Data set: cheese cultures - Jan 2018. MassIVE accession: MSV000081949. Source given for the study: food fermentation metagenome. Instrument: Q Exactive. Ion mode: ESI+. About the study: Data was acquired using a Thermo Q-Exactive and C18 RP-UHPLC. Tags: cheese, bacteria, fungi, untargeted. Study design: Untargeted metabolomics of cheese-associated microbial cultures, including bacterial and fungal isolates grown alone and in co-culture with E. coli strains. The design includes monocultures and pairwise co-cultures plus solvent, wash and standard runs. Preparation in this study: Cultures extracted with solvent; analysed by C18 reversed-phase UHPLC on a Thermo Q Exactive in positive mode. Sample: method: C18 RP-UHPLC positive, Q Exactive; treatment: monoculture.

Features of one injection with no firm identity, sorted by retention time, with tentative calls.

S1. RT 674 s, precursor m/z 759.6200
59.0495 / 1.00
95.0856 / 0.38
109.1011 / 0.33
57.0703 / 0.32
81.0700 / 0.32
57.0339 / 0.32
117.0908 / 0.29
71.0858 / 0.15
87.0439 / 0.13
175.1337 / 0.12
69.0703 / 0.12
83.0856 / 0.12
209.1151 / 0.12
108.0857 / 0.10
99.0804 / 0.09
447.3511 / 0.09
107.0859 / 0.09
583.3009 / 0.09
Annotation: By mass alone: 117.0908 C6H13O2+, 109.1011 C8H13+, 95.0856 C7H11+, 81.0700 C6H9+, 71.0858 C5H11+, 59.0495 C3H7O+, 57.0703 C4H9+, 57.0339 C3H5O+. Formula: undetermined. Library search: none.

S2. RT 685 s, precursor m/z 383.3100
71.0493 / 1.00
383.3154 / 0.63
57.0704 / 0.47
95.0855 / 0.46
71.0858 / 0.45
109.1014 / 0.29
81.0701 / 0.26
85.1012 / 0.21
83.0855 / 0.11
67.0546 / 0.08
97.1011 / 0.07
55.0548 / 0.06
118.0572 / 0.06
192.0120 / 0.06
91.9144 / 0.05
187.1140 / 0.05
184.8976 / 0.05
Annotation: By mass alone: 109.1014 C8H13+, 95.0855 C7H11+, 85.1012 C6H13+, 83.0855 C6H11+, 81.0701 C6H9+, 71.0858 C5H11+, 71.0493 C4H7O+, 57.0704 C4H9+. Formula: undetermined. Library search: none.

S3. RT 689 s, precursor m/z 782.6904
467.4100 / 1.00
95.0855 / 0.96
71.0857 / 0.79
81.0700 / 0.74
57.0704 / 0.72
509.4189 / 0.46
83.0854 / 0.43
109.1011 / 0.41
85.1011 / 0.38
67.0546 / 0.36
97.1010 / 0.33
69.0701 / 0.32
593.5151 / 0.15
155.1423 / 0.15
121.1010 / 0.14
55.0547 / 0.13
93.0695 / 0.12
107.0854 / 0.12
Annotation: Main product ions: 467.4100 C29H55O4+, 95.0855 C7H11+, 81.0700 C6H9+, 71.0857 C5H11+. C47H92NO7+; most likely C47H88O7 as [M+NH4]+. No structure assigned. Likely class: Glycerolipids. Confidence 0.89.

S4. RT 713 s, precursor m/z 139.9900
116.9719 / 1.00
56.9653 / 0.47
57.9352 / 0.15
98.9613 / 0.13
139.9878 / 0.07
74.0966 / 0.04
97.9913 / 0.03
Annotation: Reads as inorganic or metal-containing ion. Confidence 0.80.
